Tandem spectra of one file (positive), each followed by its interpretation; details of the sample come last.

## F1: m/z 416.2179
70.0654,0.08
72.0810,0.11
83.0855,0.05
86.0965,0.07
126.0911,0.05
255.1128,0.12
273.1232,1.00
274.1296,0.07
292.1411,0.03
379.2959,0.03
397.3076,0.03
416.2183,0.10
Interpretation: Fragments with one fitting formula: 86.0965 C5H12N+, 72.0810 C4H10N+, 70.0654 C4H8N+. Formula candidates: C22H30N3O5+ (score 0.35, explains 81%). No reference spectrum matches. Observed at 180 s.

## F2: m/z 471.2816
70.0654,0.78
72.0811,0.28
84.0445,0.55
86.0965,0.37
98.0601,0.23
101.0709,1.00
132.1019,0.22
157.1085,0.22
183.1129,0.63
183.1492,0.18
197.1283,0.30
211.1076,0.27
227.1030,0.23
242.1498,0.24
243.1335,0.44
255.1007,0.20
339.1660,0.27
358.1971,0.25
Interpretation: Fragments with one fitting formula: 157.1085 C6H13N4O+, 132.1019 C6H14NO2+, 101.0709 C4H9N2O+, 98.0601 C5H8NO+, 86.0965 C5H12N+, 84.0445 C4H6NO+, 72.0811 C4H10N+, 70.0654 C4H8N+. No formula scored well. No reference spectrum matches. Observed at 181 s.

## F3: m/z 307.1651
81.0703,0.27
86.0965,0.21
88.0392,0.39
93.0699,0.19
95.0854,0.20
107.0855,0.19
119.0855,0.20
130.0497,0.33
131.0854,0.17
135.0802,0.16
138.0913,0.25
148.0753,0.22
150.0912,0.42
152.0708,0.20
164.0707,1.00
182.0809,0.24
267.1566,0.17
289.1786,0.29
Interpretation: Formula candidates: C16H23N2O4+ (score 0.64, explains 91%). Top candidate: [M+H]+ of C16H22N2O4. Under C16H23N2O4+: main product ions: 182.0809 C9H12NO3+, 164.0707 C9H10NO2+, 152.0708 C8H10NO2+, 150.0912 C9H12NO+, 148.0753 C9H10NO+, 138.0913 C8H12NO+, 135.0802 C9H11O+, 131.0854 C10H11+, 130.0497 C5H8NO3+, 119.0855 C9H11+, 107.0855 C8H11+, 95.0854 C7H11+, 93.0699 C7H9+, 88.0392 C3H6NO2+, 86.0965 C5H12N+, 81.0703 C6H9+. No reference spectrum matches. Observed at 182 s.

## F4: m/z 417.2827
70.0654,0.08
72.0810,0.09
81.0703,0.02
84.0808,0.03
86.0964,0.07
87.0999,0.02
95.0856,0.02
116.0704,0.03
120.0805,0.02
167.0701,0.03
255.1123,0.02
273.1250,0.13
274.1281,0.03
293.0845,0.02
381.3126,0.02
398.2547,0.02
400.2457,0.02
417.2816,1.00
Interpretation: Fragments with one fitting formula: 120.0805 C8H10N+, 116.0704 C5H10NO2+, 95.0856 C7H11+, 86.0964 C5H12N+, 84.0808 C5H10N+, 81.0703 C6H9+, 72.0810 C4H10N+, 70.0654 C4H8N+. No formula scored well. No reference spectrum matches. Observed at 183 s.

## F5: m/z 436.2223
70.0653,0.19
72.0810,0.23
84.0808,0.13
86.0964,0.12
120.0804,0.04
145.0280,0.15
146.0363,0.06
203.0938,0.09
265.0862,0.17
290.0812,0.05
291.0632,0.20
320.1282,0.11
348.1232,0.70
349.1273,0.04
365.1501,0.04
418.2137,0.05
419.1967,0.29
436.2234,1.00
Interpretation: Ion C25H30N3O4+, likely [M+H]+ of C25H29N3O4; structure open. Observed at 185 s.
Assigned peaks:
- 436.2234 = precursor
- 419.1967 = C25H27N2O4+ (loss of NH3)
- 418.2137 = C25H28N3O3+ (loss of H2O)
- 365.1501 = C21H21N2O4+ (loss of C4H9N)
- 348.1232 = C21H18NO4+ (loss of C4H12N2)
- 320.1282 = C20H18NO3+
- 291.0632 = C16H9N3O3+•
- 290.0812 = C18H12NO3+
- 265.0862 = C17H13O3+
- 203.0938 = C12H13NO2+•
- 145.0280 = C9H5O2+
- 120.0804 = C8H10N+
- 86.0964 = C5H12N+
- 84.0808 = C5H10N+
- 72.0810 = C4H10N+
- 70.0653 = C4H8N+
Candidates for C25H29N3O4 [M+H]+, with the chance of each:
- 22% Cadabicine, O=C1C=Cc2ccc(O)c(c2)Oc2ccc(cc2)C=CC(=O)NCCCNCCCCN1
- 6% O=C1C=Cc2ccc(cc2)Oc2cc(ccc2O)C=CC(=O)NCCCNCCCCN1 (in silico)
- 72% other

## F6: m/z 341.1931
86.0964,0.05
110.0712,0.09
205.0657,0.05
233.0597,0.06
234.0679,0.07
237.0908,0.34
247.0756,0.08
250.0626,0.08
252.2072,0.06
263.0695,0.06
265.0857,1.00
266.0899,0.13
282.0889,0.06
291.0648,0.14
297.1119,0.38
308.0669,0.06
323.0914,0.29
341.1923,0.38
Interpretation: Fragments with one fitting formula: 110.0712 C5H8N3+, 86.0964 C5H12N+. No formula scored well. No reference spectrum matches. Observed at 185 s.

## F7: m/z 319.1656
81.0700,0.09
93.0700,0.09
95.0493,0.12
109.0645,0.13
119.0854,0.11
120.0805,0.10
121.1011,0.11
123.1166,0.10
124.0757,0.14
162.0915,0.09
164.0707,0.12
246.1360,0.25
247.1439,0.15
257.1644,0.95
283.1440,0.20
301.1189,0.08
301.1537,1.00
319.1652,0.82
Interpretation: Ion C17H23N2O4+, likely [M+H]+ of C17H22N2O4; structure open. A better scan would help confirm this. Observed at 187 s.
Assigned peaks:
- 319.1652 = precursor
- 301.1537 = C17H21N2O3+ (loss of H2O)
- 283.1440 = C17H19N2O2+ (loss of 2 H2O)
- 257.1644 = C16H21N2O+ (loss of CH2O3)
- 247.1439 = C14H19N2O2+ (loss of C3H4O2)
- 246.1360 = C14H18N2O2+•
- 164.0707 = C9H10NO2+
- 162.0915 = C10H12NO+
- 124.0757 = C7H10NO+
- 123.1166 = C9H15+
- 121.1011 = C9H13+
- 120.0805 = C8H10N+
- 119.0854 = C9H11+
- 109.0645 = C7H9O+
- 95.0493 = C6H7O+
- 93.0700 = C7H9+
- 81.0700 = C6H9+

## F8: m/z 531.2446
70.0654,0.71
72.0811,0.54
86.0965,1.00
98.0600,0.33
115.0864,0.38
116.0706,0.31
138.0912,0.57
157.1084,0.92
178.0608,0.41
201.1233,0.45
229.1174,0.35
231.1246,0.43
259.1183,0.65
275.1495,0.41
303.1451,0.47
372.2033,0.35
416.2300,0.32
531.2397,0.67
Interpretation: Fragments with one fitting formula: 157.1084 C6H13N4O+, 138.0912 C8H12NO+, 116.0706 C5H10NO2+, 115.0864 C5H11N2O+, 98.0600 C5H8NO+, 86.0965 C5H12N+, 72.0811 C4H10N+, 70.0654 C4H8N+. Formula candidates: C26H35N4O8+ (score 0.09, explains 100%). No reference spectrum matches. Observed at 189 s.

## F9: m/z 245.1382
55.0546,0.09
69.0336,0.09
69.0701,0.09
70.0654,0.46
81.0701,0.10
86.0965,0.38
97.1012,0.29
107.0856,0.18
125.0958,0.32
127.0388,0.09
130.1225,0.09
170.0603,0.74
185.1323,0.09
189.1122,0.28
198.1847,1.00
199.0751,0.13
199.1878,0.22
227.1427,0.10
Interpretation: Fragments with one fitting formula: 127.0388 C6H7O3+, 125.0958 C8H13O+, 107.0856 C8H11+, 97.1012 C7H13+, 86.0965 C5H12N+, 81.0701 C6H9+, 70.0654 C4H8N+, 69.0701 C5H9+, 69.0336 C4H5O+, 55.0546 C4H7+. No formula scored well. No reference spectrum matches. Observed at 190 s.

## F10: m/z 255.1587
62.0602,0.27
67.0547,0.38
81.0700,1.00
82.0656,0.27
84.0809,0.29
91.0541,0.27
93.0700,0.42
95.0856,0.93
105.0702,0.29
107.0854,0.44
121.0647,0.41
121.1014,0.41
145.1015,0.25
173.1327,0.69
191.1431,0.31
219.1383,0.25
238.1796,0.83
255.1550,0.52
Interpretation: Neutral losses: 2 H2O to 219.1383, CH2O2 + H2O to 191.1431. Fragments with one fitting formula: 121.1014 C9H13+, 121.0647 C8H9O+, 107.0854 C8H11+, 105.0702 C8H9+, 95.0856 C7H11+, 93.0700 C7H9+, 91.0541 C7H7+, 84.0809 C5H10N+, 82.0656 C5H8N+, 81.0700 C6H9+, 67.0547 C5H7+, 62.0602 C2H8NO+. No formula scored well. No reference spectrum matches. Observed at 191 s.

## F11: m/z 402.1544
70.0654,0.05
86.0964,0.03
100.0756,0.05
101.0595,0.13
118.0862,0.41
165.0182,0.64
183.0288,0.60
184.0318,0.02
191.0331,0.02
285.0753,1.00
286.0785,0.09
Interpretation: Best ion formula, uncertain: C21H24NO7+. Observed at 192 s.
Assigned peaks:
- 285.0753 = C16H13O5+
- 183.0288 = C8H7O5+
- 165.0182 = C8H5O4+
- 101.0595 = C5H9O2+

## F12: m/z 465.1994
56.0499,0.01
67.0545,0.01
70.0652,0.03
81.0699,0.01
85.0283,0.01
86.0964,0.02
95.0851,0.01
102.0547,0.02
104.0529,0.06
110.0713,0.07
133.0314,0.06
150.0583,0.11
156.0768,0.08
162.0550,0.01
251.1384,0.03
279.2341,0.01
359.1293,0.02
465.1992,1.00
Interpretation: Best ion formula, uncertain: C24H30N2NaO6+. This ion alone may not settle the call. Observed at 193 s.

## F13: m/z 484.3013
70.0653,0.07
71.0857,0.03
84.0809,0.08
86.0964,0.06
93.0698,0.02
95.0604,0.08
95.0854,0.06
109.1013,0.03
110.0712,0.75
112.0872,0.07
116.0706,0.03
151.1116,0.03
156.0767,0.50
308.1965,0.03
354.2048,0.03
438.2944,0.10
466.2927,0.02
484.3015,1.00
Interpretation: Ion C24H42N3O7+, likely [M+H]+ of C24H41N3O7; structure open. A better scan would help confirm this. Observed at 194 s.
Assigned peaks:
- 484.3015 = precursor
- 438.2944 = C23H40N3O5+ (loss of CH2O2)
- 308.1965 = C16H26N3O3+
- 156.0767 = C6H10N3O2+
- 112.0872 = C5H10N3+
- 110.0712 = C5H8N3+
- 109.1013 = C8H13+
- 95.0854 = C7H11+
- 95.0604 = C5H7N2+
- 86.0964 = C5H12N+
- 84.0809 = C5H10N+
- 71.0857 = C5H11+
- 70.0653 = C4H8N+

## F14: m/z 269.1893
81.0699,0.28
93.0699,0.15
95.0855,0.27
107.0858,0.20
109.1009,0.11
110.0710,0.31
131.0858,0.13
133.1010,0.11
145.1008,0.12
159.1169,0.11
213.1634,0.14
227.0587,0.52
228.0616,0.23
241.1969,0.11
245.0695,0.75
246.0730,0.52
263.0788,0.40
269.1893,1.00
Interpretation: Best ion formula, uncertain: C19H25O+. Observed at 195 s.

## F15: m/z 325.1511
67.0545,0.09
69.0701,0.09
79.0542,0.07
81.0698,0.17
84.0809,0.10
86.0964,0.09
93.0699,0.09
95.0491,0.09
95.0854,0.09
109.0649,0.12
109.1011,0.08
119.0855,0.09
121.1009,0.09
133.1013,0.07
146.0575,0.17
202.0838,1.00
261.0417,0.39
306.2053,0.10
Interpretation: Fragments with one fitting formula: 133.1013 C10H13+, 121.1009 C9H13+, 119.0855 C9H11+, 109.1011 C8H13+, 109.0649 C7H9O+, 95.0854 C7H11+, 95.0491 C6H7O+, 93.0699 C7H9+, 86.0964 C5H12N+, 84.0809 C5H10N+, 81.0698 C6H9+, 79.0542 C6H7+, 69.0701 C5H9+, 67.0545 C5H7+. No formula scored well. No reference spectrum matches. Observed at 195 s.

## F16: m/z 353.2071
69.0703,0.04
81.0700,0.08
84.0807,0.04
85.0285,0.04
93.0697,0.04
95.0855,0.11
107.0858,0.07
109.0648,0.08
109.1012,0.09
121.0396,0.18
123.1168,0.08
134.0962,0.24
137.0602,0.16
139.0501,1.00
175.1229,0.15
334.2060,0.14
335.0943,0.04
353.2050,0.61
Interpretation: Fragments with one fitting formula: 139.0501 C6H7N2O2+, 137.0602 C8H9O2+, 134.0962 C9H12N+, 123.1168 C9H15+, 109.1012 C8H13+, 109.0648 C7H9O+, 107.0858 C8H11+, 95.0855 C7H11+, 81.0700 C6H9+. Formula candidates: C18H29N2O5+ (score 0.30, explains 91%). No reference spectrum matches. Observed at 196 s.

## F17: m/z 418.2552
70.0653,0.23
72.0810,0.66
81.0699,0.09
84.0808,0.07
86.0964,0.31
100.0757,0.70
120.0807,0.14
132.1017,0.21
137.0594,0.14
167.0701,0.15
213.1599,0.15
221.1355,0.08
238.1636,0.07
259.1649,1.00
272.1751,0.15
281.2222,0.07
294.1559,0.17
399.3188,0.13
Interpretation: Best ion formula, uncertain: C22H37NNaO5+. This ion alone may not settle the call. Observed at 199 s.
Assigned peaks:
- 272.1751 = C16H25NaO2+•
- 167.0701 = C9H11O3+
- 137.0594 = C8H9O2+
- 132.1017 = C6H14NO2+
- 120.0807 = C8H10N+
- 100.0757 = C5H10NO+
- 86.0964 = C5H12N+
- 84.0808 = C5H10N+
- 81.0699 = C6H9+
- 72.0810 = C4H10N+
- 70.0653 = C4H8N+

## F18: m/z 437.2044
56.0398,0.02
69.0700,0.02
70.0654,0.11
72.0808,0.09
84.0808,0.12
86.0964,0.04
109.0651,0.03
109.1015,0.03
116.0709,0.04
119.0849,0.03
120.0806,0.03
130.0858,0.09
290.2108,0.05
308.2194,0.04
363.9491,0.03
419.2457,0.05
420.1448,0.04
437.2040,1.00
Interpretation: Ion C23H30N2NaO5+, likely [M+Na]+ of C23H30N2O5; structure open. This ion alone may not settle the call. Observed at 201 s.
Assigned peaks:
- 437.2040 = precursor
- 290.2108 = C18H28NO2+
- 130.0858 = C6H12NO2+
- 120.0806 = C8H10N+
- 119.0849 = C9H11+
- 116.0709 = C5H10NO2+
- 109.1015 = C8H13+
- 109.0651 = C7H9O+
- 86.0964 = C5H12N+
- 84.0808 = C5H10N+
- 72.0808 = C4H10N+
- 70.0654 = C4H8N+
- 69.0700 = C5H9+

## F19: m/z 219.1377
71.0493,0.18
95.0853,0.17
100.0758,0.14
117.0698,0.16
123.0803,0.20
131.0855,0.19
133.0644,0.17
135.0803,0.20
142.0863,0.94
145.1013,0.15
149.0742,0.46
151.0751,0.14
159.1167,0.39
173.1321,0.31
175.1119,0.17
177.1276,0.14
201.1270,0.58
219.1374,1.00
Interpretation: The ion is C14H19O2+. Observed at 204 s.
Assigned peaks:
- 219.1374 = precursor
- 201.1270 = C14H17O+ (loss of H2O)
- 177.1276 = C12H17O+ (loss of C2H2O)
- 175.1119 = C12H15O+ (loss of C2H4O)
- 173.1321 = C13H17+ (loss of CH2O2)
- 159.1167 = C12H15+ (loss of C2H4O2)
- 151.0751 = C9H11O2+ (loss of C5H8)
- 145.1013 = C11H13+ (loss of C3H6O2)
- 135.0803 = C9H11O+ (loss of C5H8O)
- 133.0644 = C9H9O+ (loss of C5H10O)
- 131.0855 = C10H11+ (loss of C4H8O2)
- 123.0803 = C8H11O+ (loss of C6H8O)
- 117.0698 = C9H9+
- 95.0853 = C7H11+
- 71.0493 = C4H7O+

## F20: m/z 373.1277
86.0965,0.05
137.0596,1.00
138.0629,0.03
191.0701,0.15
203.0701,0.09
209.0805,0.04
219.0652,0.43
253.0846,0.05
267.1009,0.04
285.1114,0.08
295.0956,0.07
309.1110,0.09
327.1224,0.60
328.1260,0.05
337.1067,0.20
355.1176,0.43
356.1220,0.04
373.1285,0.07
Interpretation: Ion C20H21O7+, likely [M+H]+ of C20H20O7; structure open. Observed at 210 s.
Assigned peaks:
- 373.1285 = precursor
- 355.1176 = C20H19O6+ (loss of H2O)
- 337.1067 = C20H17O5+ (loss of 2 H2O)
- 327.1224 = C19H19O5+ (loss of CH2O2)
- 309.1110 = C19H17O4+ (loss of CH2O2 + H2O)
- 295.0956 = C18H15O4+ (loss of C2H6O3)
- 285.1114 = C17H17O4+ (loss of C3H4O3)
- 219.0652 = C12H11O4+
- 203.0701 = C12H11O3+
- 191.0701 = C11H11O3+
- 137.0596 = C8H9O2+

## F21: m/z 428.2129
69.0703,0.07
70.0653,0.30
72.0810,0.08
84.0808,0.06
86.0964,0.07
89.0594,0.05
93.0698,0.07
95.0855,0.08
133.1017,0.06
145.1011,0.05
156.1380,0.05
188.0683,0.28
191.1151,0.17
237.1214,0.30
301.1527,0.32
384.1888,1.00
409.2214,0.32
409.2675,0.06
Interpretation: Best ion formula, uncertain: C18H30N5O7+. The call may need more than this one scan. Observed at 212 s.
Assigned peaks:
- 156.1380 = C9H18NO+
- 145.1011 = C11H13+
- 133.1017 = C10H13+
- 95.0855 = C7H11+
- 93.0698 = C7H9+
- 89.0594 = C4H9O2+
- 86.0964 = C5H12N+
- 84.0808 = C5H10N+
- 72.0810 = C4H10N+
- 70.0653 = C4H8N+
- 69.0703 = C5H9+

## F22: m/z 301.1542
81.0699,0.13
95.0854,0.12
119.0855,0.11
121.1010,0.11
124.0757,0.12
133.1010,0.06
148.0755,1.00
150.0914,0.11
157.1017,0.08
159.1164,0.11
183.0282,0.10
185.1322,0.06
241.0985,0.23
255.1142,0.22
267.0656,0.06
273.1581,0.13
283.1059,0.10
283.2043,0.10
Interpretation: Best ion formula, uncertain: C17H21N2O3+. Observed at 213 s.
Assigned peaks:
- 185.1322 = C14H17+
- 159.1164 = C12H15+
- 157.1017 = C12H13+
- 150.0914 = C9H12NO+
- 148.0755 = C9H10NO+
- 133.1010 = C10H13+
- 124.0757 = C7H10NO+
- 121.1010 = C9H13+
- 119.0855 = C9H11+
- 95.0854 = C7H11+
- 81.0699 = C6H9+

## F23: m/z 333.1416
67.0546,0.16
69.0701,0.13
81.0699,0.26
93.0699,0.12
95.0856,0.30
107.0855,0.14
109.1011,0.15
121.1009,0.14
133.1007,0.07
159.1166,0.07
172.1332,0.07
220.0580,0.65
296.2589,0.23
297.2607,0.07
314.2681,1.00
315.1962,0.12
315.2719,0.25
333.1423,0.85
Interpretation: Fragments with one fitting formula: 172.1332 C9H18NO2+, 133.1007 C10H13+, 121.1009 C9H13+, 109.1011 C8H13+, 107.0855 C8H11+, 95.0856 C7H11+, 93.0699 C7H9+, 81.0699 C6H9+, 69.0701 C5H9+, 67.0546 C5H7+. No formula scored well. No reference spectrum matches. Observed at 213 s.

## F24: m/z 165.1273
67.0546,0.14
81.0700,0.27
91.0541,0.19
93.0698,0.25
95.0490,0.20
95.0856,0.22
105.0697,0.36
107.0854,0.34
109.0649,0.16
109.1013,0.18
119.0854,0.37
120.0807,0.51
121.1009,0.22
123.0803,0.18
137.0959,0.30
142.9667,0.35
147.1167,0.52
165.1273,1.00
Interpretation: Neutral losses: H2O to 147.1167, C2H4 to 137.0959, C3H6 to 123.0803, C2H6O to 119.0854. Fragments with one fitting formula: 147.1167 C11H15+, 137.0959 C9H13O+, 123.0803 C8H11O+, 121.1009 C9H13+, 120.0807 C8H10N+, 119.0854 C9H11+, 109.1013 C8H13+, 109.0649 C7H9O+, 107.0854 C8H11+, 105.0697 C8H9+, 95.0856 C7H11+, 95.0490 C6H7O+, 93.0698 C7H9+, 91.0541 C7H7+, 81.0700 C6H9+, 67.0546 C5H7+. No formula scored well. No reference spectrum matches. Observed at 213 s.

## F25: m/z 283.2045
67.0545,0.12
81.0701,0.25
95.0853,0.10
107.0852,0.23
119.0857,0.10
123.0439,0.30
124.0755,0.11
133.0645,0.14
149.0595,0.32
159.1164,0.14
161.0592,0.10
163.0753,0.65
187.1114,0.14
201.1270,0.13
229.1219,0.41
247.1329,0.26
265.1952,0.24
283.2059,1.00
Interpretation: Best ion formula, uncertain: C20H27O+. This ion alone may not settle the call. Observed at 215 s.
Assigned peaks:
- 283.2059 = precursor
- 265.1952 = C20H25+ (loss of H2O)
- 201.1270 = C14H17O+ (loss of C6H10)
- 187.1114 = C13H15O+ (loss of C7H12)
- 159.1164 = C12H15+
- 133.0645 = C9H9O+
- 119.0857 = C9H11+
- 107.0852 = C8H11+
- 95.0853 = C7H11+
- 81.0701 = C6H9+
- 67.0545 = C5H7+

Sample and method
Source: Homo sapiens
Mass spectrometer: Q Exactive
Preparation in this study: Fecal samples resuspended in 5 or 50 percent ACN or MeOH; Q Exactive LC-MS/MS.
Extract: 5% methanol
Material: feces
Title: Fecal characterization test dataset
Repository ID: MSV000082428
